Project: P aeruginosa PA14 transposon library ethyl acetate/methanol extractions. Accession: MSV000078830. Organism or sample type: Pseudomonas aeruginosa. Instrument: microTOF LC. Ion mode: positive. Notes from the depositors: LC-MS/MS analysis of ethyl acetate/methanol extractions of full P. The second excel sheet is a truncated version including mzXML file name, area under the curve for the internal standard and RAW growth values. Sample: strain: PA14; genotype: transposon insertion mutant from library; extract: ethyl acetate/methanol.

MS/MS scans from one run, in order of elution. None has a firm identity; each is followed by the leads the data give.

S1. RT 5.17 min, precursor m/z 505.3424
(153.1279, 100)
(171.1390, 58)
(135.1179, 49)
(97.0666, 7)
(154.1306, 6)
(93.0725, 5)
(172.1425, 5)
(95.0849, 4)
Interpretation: [M+H]+ of C26H48O9; probably Rha-C10-C10, CCCCCCCC(CC(=O)O)OC(=O)CC(CCCCCCC)OC1OC(C)C(O)C(O)C1O or a near isomer. Confidence 0.80.
Peak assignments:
95.0849: C7H11+
97.0666: C6H9O+
135.1179: C10H15+
153.1279: C10H17O+
171.1390: C10H19O2+
Possible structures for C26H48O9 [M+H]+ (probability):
0.80 Rha-C10-C10, CCCCCCCC(CC(=O)O)OC(=O)CC(CCCCCCC)OC1OC(C)C(O)C(O)C1O
0.20 not listed

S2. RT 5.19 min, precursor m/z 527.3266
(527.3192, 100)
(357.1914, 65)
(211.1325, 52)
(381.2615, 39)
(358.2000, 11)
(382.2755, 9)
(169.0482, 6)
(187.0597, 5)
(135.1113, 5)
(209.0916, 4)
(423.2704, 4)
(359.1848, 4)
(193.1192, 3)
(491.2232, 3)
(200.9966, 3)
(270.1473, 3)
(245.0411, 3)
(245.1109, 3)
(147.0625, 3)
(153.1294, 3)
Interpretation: Tentatively Rha-C10-C10, CCCCCCCC(CC(=O)O)OC(=O)CC(CCCCCCC)OC1OC(C)C(O)C(O)C1O or a related isomer (C26H48O9, [M+Na]+). A better scan would help confirm this. Confidence 0.51.
Peak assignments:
193.1192: C10H18NaO2+
381.2615: C20H38NaO5+ (C6H10O4 lost)
527.3192: C26H48NaO9+ precursor
Possible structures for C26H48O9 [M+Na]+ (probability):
0.40 Rha-C10-C10, CCCCCCCC(CC(=O)O)OC(=O)CC(CCCCCCC)OC1OC(C)C(O)C(O)C1O
0.60 not listed

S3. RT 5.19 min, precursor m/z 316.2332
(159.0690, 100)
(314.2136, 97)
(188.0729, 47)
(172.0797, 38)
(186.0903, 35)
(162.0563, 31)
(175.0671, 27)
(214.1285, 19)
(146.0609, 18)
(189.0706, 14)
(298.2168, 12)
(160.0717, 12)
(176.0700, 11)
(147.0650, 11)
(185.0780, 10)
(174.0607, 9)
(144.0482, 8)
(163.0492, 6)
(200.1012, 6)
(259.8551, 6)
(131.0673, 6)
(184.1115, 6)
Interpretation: Reads as magnesium adduct ion (MgC16H33N2ONa+). Confidence 0.55.

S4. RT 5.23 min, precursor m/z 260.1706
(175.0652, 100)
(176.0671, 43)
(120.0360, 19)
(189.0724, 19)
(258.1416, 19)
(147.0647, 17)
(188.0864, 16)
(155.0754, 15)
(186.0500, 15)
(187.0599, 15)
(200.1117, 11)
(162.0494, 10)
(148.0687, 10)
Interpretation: Reads as calcium adduct ion (CaC15H26N+). A better scan would help confirm this. Confidence 0.63.

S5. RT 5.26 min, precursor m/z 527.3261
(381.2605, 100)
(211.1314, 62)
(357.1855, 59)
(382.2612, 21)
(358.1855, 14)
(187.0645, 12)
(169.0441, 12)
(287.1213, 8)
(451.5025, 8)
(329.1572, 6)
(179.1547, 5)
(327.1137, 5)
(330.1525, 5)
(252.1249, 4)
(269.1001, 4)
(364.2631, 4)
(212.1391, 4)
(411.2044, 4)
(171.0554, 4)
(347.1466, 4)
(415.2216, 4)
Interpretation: [M+Na]+ of C26H48O9; probably Rha-C10-C10, CCCCCCCC(CC(=O)O)OC(=O)CC(CCCCCCC)OC1OC(C)C(O)C(O)C1O or a near isomer. Confidence 0.78.
Peak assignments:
357.1855: C16H30NaO7+ (C10H18O2 lost)
381.2605: C20H38NaO5+ (C6H10O4 lost)
Possible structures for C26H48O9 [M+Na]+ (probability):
0.78 Rha-C10-C10, CCCCCCCC(CC(=O)O)OC(=O)CC(CCCCCCC)OC1OC(C)C(O)C(O)C1O
0.22 not listed

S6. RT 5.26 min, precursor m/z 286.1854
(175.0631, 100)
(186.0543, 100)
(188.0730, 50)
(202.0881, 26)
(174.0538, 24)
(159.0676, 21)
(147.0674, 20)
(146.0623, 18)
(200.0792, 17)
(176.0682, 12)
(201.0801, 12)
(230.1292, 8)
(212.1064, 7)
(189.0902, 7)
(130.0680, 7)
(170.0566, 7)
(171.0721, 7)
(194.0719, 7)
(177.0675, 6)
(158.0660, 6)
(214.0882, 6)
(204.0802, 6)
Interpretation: Likely formula C18H23NO2 ([M+H]+, ion C18H24NO2+). Confidence 0.74.
Peak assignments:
174.0538: C10H8NO2+ (C8H16 lost)
186.0543: C11H8NO2+ (C7H16 lost)
189.0902: C12H13O2+ (C6H11N lost)
202.0881: C12H12NO2+ (C6H12 lost)
212.1064: C14H14NO+ (C4H10O lost)
214.0882: C13H12NO2+ (C5H12 lost)
Possible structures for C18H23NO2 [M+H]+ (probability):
0.18 1-hydroxy-2-(non-1-en-1-yl)quinolin-4-one, CCCCCCCC=Cc1cc(=O)c2ccccc2n1O
0.82 not listed

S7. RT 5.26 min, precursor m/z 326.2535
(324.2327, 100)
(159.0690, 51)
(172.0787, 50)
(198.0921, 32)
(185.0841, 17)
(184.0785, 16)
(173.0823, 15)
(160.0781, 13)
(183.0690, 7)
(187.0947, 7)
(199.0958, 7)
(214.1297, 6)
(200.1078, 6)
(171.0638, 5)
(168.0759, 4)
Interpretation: Likely formula C22H31NO ([M+H]+, ion C22H32NO+).

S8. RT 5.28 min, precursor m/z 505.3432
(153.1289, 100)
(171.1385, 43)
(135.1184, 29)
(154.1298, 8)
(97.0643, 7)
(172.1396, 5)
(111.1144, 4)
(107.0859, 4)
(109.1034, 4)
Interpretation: [M+H]+ of C26H48O9; probably Rha-C10-C10, CCCCCCCC(CC(=O)O)OC(=O)CC(CCCCCCC)OC1OC(C)C(O)C(O)C1O or a near isomer. Confidence 0.79.
Peak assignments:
97.0643: C6H9O+
107.0859: C8H11+
135.1184: C10H15+
153.1289: C10H17O+
171.1385: C10H19O2+
Possible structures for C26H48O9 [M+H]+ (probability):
0.79 Rha-C10-C10, CCCCCCCC(CC(=O)O)OC(=O)CC(CCCCCCC)OC1OC(C)C(O)C(O)C1O
0.21 not listed

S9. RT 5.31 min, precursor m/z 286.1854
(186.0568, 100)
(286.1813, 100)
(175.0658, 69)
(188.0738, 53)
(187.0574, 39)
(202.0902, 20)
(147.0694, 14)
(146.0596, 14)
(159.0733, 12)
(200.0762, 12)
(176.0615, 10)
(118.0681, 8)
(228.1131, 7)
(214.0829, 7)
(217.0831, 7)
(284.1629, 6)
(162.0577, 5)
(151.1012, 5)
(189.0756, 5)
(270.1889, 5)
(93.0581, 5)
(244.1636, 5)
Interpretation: Reads as calcium adduct ion (CaC17H28N+). Confidence 0.81.

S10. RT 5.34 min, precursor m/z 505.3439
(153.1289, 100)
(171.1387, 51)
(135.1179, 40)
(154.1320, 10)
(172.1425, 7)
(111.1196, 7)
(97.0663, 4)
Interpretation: [M+H]+ of C26H48O9; probably Rha-C10-C10, CCCCCCCC(CC(=O)O)OC(=O)CC(CCCCCCC)OC1OC(C)C(O)C(O)C1O or a near isomer. Class: Fatty Acyls. Confidence 0.80.
Peak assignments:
97.0663: C6H9O+
135.1179: C10H15+
153.1289: C10H17O+
171.1387: C10H19O2+
Possible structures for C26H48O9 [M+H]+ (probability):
0.80 Rha-C10-C10, CCCCCCCC(CC(=O)O)OC(=O)CC(CCCCCCC)OC1OC(C)C(O)C(O)C1O
0.20 not listed

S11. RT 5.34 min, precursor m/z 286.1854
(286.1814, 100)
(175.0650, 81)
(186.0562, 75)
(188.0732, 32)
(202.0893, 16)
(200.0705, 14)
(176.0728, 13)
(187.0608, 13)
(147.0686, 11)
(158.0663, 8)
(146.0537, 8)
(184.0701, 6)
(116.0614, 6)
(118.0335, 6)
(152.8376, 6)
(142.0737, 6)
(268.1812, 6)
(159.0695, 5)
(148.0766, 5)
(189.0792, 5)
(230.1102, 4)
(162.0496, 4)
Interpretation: Reads as calcium adduct ion (CaC15H29NNa+). Confidence 0.79.

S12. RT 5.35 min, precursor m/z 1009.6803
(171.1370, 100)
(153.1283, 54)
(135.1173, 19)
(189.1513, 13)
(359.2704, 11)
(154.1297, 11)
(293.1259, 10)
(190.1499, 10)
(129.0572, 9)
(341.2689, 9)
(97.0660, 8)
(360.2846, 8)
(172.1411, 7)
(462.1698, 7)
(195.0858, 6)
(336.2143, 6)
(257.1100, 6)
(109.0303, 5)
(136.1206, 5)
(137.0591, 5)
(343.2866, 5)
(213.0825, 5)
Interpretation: Tentatively Rha-C10-C10, CCCCCCCC(CC(=O)O)OC(=O)CC(CCCCCCC)OC1OC(C)C(O)C(O)C1O or a related isomer (C26H48O9, [2M+H]+). Class: Fatty Acyls. This ion alone may not settle the call. Confidence 0.60.
Peak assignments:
97.0660: C6H9O+
135.1173: C10H15+
137.0591: C8H9O2+
153.1283: C10H17O+
171.1370: C10H19O2+
195.0858: C7H15O6+
293.1259: C12H21O8+
341.2689: C20H37O4+
343.2866: C20H39O4+
359.2704: C27H35+

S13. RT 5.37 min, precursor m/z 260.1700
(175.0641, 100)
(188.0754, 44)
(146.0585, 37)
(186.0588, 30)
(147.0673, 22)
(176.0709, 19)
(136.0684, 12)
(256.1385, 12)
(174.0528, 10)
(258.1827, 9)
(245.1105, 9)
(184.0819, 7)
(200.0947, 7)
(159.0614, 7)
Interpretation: Reads as calcium adduct ion (CaC15H26N+). A better scan would help confirm this. Confidence 0.71.

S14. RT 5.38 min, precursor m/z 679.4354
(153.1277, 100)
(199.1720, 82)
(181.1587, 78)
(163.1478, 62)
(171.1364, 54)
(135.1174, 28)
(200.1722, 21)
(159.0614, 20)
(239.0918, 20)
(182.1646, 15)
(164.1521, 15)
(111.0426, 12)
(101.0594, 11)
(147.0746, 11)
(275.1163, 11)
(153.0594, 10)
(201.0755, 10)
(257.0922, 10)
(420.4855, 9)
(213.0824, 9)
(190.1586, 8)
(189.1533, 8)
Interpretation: Tentatively CCCCCCCCCC(CC(=O)O)OC(=O)CC(CCCCCCC)OC1OC(C)C(O)C(O)C1OC1OC(C)C(O)C(O)C1O or a related isomer (C34H62O13, [M+H]+). Class: Fatty Acyls. Confidence 0.52.
Peak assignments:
101.0594: C5H9O2+
111.0426: C6H7O2+
135.1174: C10H15+
153.1277: C10H17O+
163.1478: C12H19+
171.1364: C10H19O2+
181.1587: C12H21O+
201.0755: C9H13O5+
239.0918: C12H15O5+
Possible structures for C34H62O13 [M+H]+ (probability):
0.16 CCCCCCCCCC(CC(=O)O)OC(=O)CC(CCCCCCC)OC1OC(C)C(O)C(O)C1OC1OC(C)C(O)C(O)C1O
0.14 CCCCCCCCCC(CC(=O)OC(CCCCCCC)CC(=O)O)OC1OC(C)C(O)C(O)C1OC1OC(C)C(O)C(O)C1O
0.04 CCCCCCCCCC(CC(=O)O)OC(=O)CC(CCCCCCC)OC1OC(C)C(O)C(OC2OC(C)C(O)C(O)C2O)C1O
0.66 not listed

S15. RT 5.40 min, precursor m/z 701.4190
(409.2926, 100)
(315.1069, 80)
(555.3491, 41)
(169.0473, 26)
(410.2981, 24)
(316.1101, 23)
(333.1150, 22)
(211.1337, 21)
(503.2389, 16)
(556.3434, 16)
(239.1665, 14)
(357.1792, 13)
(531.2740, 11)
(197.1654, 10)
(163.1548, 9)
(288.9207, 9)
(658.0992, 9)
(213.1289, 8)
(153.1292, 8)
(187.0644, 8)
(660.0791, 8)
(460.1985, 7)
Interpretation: Likely formula C34H62O13 ([M+Na]+, ion C34H62NaO13+). Confidence 0.93.
Peak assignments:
153.1292: C10H17O+
169.0473: C6H10NaO4+
211.1337: C12H19O3+
213.1289: C15H17O+
239.1665: C14H23O3+
555.3491: C28H52NaO9+ (C6H10O4 lost)
Possible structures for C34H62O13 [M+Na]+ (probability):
0.30 CCCCCCCCCC(CC(=O)O)OC(=O)CC(CCCCCCC)OC1OC(C)C(O)C(O)C1OC1OC(C)C(O)C(O)C1O
0.70 not listed
